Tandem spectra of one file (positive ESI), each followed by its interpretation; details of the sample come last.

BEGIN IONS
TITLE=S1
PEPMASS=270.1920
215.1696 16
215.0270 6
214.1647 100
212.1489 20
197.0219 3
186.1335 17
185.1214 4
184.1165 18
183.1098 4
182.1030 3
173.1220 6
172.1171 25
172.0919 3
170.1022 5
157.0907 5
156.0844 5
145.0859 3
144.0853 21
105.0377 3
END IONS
Ranked ion formulas (unconfirmed): C15H28NOS+ (score 0.24, explains 84%). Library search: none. RT 7.1 min.

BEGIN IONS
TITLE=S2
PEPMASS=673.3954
673.3978 100
657.3828 4
656.3611 7 C29H50N7O10+ (loss of NH3)
527.2867 4
503.2844 9
414.2066 7
400.2266 5
399.2257 15
391.1034 4
388.2610 15
371.2321 23
365.1390 20
356.1723 7
353.2188 4
337.1072 14
287.1468 6
286.1418 78
276.1748 8
275.1723 25
258.1461 38
257.1607 14 C11H21N4O3+
257.1297 4
242.1538 7 C16H20NO+
240.1336 11
239.1534 6
229.1271 5
201.1256 24
171.1146 20 C8H15N2O2+
163.0764 20 C10H11O2+
149.0615 10 C9H9O2+
143.1183 17 C7H15N2O+
129.1035 8 C6H13N2O+
101.0728 9 C4H9N2O+
86.0977 14 C5H12N+
END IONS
Tentatively CCC(C)C(NC(=O)C(CC(=O)O)NC(=O)C(CC(C)C)NC(=O)CN)C(=O)NC(CCC(N)=O)C(=O)NC(CCCCN)C(=O)O or a related isomer (C29H52N8O10, [M+H]+). RT 2.5 min.
Chance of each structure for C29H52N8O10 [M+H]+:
CCC(C)C(NC(=O)C(CC(=O)O)NC(=O)C(CC(C)C)NC(=O)CN)C(=O)NC(CCC(N)=O)C(=O)NC(CCCCN)C(=O)O, p=35%
other, p=65%

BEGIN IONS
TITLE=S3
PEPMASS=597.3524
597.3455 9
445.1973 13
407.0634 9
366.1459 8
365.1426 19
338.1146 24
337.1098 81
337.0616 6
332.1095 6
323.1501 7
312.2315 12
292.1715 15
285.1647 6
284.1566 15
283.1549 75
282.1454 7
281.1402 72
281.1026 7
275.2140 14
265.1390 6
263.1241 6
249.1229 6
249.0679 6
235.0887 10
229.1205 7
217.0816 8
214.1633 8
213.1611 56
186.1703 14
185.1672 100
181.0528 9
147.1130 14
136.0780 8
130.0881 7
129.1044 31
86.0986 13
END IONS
Low-mass fragments fit 130.0881 C6H12NO2+, 129.1044 C6H13N2O+. Formula: undetermined. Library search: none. RT 3.1 min.

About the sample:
Organism: Homo sapiens
Instrument: maXis
Preparation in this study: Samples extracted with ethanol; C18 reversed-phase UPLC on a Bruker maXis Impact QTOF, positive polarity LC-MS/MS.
Run details: clinical group: healthy late preterm infant; material: oral cavity swab; method: C18 RP-UPLC maXis Impact positive mode
